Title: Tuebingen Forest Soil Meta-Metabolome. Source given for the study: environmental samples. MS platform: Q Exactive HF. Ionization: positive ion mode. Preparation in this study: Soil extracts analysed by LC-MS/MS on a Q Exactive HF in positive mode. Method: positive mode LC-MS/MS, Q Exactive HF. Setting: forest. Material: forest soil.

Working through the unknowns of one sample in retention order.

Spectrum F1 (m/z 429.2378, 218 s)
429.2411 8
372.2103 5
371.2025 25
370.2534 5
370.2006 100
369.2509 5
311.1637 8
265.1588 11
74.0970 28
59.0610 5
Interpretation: Ion formula probably C24H33N2O5+. Another ion of the same compound would help confirm this. Estimated probability 0.73.
Fragment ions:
- 59.0610 C2H7N2+
- 74.0970 C4H12N+
- 265.1588 C19H21O+
- 311.1637 C20H23O3+
- 370.2006 C22H28NO4+
- 429.2411 C24H33N2O5+ precursor

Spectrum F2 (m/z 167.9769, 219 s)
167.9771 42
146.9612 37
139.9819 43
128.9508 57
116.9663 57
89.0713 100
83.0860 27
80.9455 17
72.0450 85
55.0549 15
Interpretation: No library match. No confident formula. Mass differences fit CO to 139.9819.

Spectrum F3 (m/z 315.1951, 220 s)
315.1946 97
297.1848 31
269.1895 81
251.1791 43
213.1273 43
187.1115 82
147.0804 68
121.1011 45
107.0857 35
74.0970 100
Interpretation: The ion is C20H27O3+. Estimated probability 1.00.
Fragment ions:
- 107.0857 C8H11+
- 147.0804 C10H11O+
- 187.1115 C13H15O+
- 213.1273 C15H17O+
- 251.1791 C19H23+
- 269.1895 C19H25O+
- 297.1848 C20H25O2+
- 315.1946 C20H27O3+ precursor

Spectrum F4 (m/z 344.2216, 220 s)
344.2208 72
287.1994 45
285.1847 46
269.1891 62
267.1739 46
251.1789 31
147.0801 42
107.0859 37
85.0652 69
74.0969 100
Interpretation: Ion formula probably C21H30NO3+. Estimated probability 0.65.
Fragment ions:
- 74.0969 C4H12N+
- 85.0652 C5H9O+
- 107.0859 C8H11+
- 147.0801 C10H11O+
- 251.1789 C19H23+
- 267.1739 C19H23O+
- 285.1847 C19H25O2+
- 344.2208 C21H30NO3+ precursor

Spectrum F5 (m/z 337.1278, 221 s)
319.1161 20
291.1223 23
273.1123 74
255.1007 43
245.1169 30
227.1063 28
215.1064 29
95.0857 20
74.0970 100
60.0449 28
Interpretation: Likely formula C17H20O7 ([M+H]+, ion C17H21O7+). Estimated probability 0.82.
Fragment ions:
- 95.0857 C7H11+
- 215.1064 C14H15O2+
- 227.1063 C15H15O2+
- 245.1169 C15H17O3+
- 255.1007 C16H15O3+
- 273.1123 C16H17O4+
- 291.1223 C16H19O5+

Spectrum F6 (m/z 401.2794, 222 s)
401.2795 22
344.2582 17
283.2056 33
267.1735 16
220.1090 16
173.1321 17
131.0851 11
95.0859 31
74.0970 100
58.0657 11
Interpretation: Ion formula probably C24H37N2O3+. Another ion of the same compound would help confirm this. Estimated probability 0.61.
Fragment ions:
- 58.0657 C3H8N+
- 74.0970 C4H12N+
- 95.0859 C7H11+
- 220.1090 C13H16O3+•
- 267.1735 C19H23O+
- 283.2056 C20H27O+
- 344.2582 C22H34NO2+
- 401.2795 C24H37N2O3+ precursor

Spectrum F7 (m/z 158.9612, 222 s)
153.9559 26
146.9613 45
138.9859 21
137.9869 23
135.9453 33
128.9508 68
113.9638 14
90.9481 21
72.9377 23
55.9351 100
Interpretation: Likely inorganic or metal-containing ion. Estimated probability 0.80.

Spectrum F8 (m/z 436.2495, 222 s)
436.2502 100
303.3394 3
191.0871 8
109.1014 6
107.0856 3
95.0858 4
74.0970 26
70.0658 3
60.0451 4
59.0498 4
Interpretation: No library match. No confident formula. By mass alone: 109.1014 C8H13+, 107.0856 C8H11+, 95.0858 C7H11+.

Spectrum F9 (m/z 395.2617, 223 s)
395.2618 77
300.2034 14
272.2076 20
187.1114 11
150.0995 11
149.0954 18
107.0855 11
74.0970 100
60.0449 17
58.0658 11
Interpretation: The ion is C22H36NO5+. What was isolated is the M+1 isotope of that ion. Estimated probability 0.98.

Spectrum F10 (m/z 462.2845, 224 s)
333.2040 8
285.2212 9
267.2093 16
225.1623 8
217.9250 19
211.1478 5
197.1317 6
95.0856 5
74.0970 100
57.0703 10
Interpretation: Ion formula probably C26H40NO6+. Estimated probability 0.65.
Fragment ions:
- 57.0703 C4H9+
- 74.0970 C4H12N+
- 95.0856 C7H11+
- 197.1317 C15H17+
- 211.1478 C16H19+
- 285.2212 C20H29O+

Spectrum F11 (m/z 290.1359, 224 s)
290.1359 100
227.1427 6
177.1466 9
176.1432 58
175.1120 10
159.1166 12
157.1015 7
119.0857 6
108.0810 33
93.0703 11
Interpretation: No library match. No confident formula. By mass alone: 119.0857 C9H11+, 108.0810 C7H10N+, 93.0703 C7H9+.

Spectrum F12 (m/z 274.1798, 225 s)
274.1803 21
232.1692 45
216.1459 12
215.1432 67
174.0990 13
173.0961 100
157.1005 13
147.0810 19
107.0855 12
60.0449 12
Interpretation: Likely formula C17H23NO2 ([M+H]+, ion C17H24NO2+). Estimated probability 0.83.
Fragment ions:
- 60.0449 C2H6NO+
- 107.0855 C8H11+
- 147.0810 C10H11O+
- 157.1005 C12H13+
- 173.0961 C12H13O+
- 215.1432 C15H19O+
- 232.1692 C15H22NO+
- 274.1803 C17H24NO2+ precursor

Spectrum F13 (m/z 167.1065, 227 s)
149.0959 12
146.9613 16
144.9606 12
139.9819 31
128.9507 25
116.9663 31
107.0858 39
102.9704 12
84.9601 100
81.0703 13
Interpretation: Likely formula C10H14O2 ([M+H]+, ion C10H15O2+). Much of the strong signal is not assigned to this ion.

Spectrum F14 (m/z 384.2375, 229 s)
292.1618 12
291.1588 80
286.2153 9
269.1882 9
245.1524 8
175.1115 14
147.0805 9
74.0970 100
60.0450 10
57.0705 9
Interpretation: Ion formula probably C20H34NO6+. Estimated probability 0.79.
Fragment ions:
- 57.0705 C4H9+
- 147.0805 C10H11O+
- 175.1115 C12H15O+
- 291.1588 C17H23O4+

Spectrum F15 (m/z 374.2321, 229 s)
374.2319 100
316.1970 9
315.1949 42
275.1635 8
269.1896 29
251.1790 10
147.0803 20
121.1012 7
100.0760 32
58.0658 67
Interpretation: Ion formula probably C22H32NO4+. Estimated probability 0.75.
Fragment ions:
- 58.0658 C3H8N+
- 100.0760 C5H10NO+
- 147.0803 C10H11O+
- 251.1790 C19H23+
- 269.1896 C19H25O+
- 275.1635 C17H23O3+
- 315.1949 C20H27O3+
- 374.2319 C22H32NO4+ precursor

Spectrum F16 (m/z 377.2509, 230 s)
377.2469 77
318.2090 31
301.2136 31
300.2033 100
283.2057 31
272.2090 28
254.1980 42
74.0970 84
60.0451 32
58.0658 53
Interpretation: The ion is C22H34NO4+. What was isolated is the M+1 isotope of that ion. Estimated probability 0.96.

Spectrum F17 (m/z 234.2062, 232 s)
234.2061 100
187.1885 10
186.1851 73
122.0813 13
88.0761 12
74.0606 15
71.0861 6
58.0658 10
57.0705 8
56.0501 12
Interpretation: Tentatively N,N-bis(2-hydroxyethyl)octan-1-amine oxide, CCCCCCCC[N+]([O-])(CCO)CCO (C12H27NO3, [M+H]+). Estimated probability 0.53.
Candidates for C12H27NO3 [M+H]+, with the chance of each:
- N,N-bis(2-hydroxyethyl)octan-1-amine oxide, CCCCCCCC[N+]([O-])(CCO)CCO 0.53
- CCCCC(CC)C[N+]([O-])(CCO)CCO (in silico) 0.03
- other 0.44
Fragment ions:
- 56.0501 C3H6N+
- 57.0705 C4H9+
- 58.0658 C3H8N+
- 71.0861 C5H11+
- 74.0606 C3H8NO+
- 88.0761 C4H10NO+
- 122.0813 C4H12NO3+
- 186.1851 C11H24NO+
- 234.2061 C12H28NO3+ precursor

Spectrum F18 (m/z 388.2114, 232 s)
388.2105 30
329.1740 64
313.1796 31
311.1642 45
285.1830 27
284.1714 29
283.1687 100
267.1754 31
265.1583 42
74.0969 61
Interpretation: Ion formula probably C22H30NO5+. Estimated probability 0.59.
Fragment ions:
- 74.0969 C4H12N+
- 265.1583 C19H21O+
- 267.1754 C19H23O+
- 283.1687 C19H23O2+
- 311.1642 C20H23O3+
- 313.1796 C20H25O3+
- 329.1740 C20H25O4+
- 388.2105 C22H30NO5+ precursor

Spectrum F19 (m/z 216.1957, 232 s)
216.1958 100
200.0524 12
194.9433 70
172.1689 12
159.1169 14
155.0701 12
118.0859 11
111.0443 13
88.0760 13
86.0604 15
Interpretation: Ion formula probably C12H26NO2+.

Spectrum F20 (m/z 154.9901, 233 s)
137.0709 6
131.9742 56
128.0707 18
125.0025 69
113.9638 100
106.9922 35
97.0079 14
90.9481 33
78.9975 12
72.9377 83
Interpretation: Reads as iron adduct ion (FeC4H7N2O+). Estimated probability 0.90.

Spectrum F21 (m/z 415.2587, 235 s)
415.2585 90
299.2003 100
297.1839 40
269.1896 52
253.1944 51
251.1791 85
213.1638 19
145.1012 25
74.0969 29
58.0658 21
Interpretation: Ion formula probably C24H35N2O4+. Estimated probability 0.56.
Fragment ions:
- 58.0658 C3H8N+
- 74.0969 C4H12N+
- 213.1638 C16H21+
- 251.1791 C19H23+
- 253.1944 C19H25+
- 269.1896 C19H25O+
- 299.2003 C20H27O2+
- 415.2585 C24H35N2O4+ precursor

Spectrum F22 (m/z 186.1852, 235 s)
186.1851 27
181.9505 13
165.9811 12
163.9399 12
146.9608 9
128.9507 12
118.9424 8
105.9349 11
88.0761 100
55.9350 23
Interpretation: Ion formula probably C11H24NO+. May be an in-source fragment. Estimated probability 0.82.
Fragment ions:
- 88.0761 C4H10NO+
- 186.1851 C11H24NO+ precursor

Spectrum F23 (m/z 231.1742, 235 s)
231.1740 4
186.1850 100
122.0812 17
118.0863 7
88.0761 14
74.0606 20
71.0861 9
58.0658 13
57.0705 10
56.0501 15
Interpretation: The ion is C16H23O+. A better scan would help confirm this. Much of the strong signal is not assigned to this ion.

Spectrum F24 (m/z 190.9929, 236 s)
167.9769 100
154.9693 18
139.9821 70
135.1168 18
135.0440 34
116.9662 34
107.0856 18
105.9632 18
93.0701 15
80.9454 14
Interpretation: Likely inorganic or metal-containing ion. Estimated probability 0.80.

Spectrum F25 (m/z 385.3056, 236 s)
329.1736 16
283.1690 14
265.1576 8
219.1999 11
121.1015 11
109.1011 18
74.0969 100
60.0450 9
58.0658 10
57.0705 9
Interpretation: Ion formula probably C21H41N2O4+. Another ion of the same compound would help confirm this. Estimated probability 0.68.
Fragment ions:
- 57.0705 C4H9+
- 58.0658 C3H8N+
- 60.0450 C2H6NO+
- 74.0969 C4H12N+
- 109.1011 C8H13+

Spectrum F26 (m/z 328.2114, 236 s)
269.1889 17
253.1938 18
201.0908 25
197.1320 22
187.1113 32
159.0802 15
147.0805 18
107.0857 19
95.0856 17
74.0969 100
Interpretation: Ion formula probably C17H30NO5+. This spectrum alone may not be enough to confirm it. Estimated probability 0.68.
Fragment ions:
- 74.0969 C4H12N+
- 95.0856 C7H11+
- 107.0857 C8H11+
- 147.0805 C10H11O+
- 159.0802 C11H11O+
- 197.1320 C15H17+

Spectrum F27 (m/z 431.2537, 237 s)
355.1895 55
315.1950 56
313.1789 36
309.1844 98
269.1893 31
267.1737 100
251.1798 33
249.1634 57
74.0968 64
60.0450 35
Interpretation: Ion formula probably C24H35N2O5+. Estimated probability 0.53.
Fragment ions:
- 60.0450 C2H6NO+
- 74.0968 C4H12N+
- 249.1634 C19H21+
- 251.1798 C19H23+
- 267.1737 C19H23O+
- 269.1893 C19H25O+
- 309.1844 C21H25O2+
- 315.1950 C20H27O3+

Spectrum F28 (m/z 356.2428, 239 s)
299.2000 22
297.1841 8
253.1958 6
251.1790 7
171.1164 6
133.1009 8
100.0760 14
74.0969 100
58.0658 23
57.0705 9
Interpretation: The ion is C19H34NO5+. A better scan would help confirm this. Estimated probability 0.94.
Fragment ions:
- 57.0705 C4H9+
- 171.1164 C13H15+

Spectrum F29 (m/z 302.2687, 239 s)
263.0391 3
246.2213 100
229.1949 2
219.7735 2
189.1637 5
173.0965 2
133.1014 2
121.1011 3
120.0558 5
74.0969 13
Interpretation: Ion formula probably C17H36NO3+.

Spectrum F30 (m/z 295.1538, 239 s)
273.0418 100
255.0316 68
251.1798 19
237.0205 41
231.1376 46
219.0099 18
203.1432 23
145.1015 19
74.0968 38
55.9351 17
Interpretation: The ion is C16H23O5+. A better scan would help confirm this. Much of the strong signal is not assigned to this ion.

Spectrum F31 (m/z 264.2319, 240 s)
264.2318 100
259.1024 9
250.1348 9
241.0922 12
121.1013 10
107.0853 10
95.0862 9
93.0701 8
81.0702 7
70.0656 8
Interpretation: Ion formula probably C17H30NO+. Estimated probability 0.65.
Fragment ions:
- 70.0656 C4H8N+
- 81.0702 C6H9+
- 93.0701 C7H9+
- 95.0862 C7H11+
- 107.0853 C8H11+
- 264.2318 C17H30NO+ precursor

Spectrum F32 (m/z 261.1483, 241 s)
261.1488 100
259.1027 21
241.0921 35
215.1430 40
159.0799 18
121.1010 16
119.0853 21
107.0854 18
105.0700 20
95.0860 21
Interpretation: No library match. No confident formula. Mass differences fit CH2O2 to 215.1430. By mass alone: 119.0853 C9H11+, 107.0854 C8H11+, 105.0700 C8H9+, 95.0860 C7H11+.

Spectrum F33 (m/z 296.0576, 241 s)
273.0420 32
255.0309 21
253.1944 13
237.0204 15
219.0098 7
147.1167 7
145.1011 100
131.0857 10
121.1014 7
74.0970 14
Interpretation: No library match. No confident formula.

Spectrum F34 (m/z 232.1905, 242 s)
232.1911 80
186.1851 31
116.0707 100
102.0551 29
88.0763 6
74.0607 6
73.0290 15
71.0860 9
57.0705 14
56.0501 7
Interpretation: Likely formula C12H25NO3 ([M+H]+, ion C12H26NO3+). Likely class: Carboxylic acids and derivatives. Estimated probability 0.84.
Candidates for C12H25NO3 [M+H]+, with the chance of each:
- CCCCCCCCNC(C(=O)O)C(C)O 0.12
- other 0.88
Fragment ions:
- 56.0501 C3H6N+
- 57.0705 C4H9+
- 71.0860 C5H11+
- 73.0290 C3H5O2+
- 74.0607 C3H8NO+
- 88.0763 C4H10NO+
- 102.0551 C4H8NO2+
- 116.0707 C5H10NO2+
- 186.1851 C11H24NO+
- 232.1911 C12H26NO3+ precursor
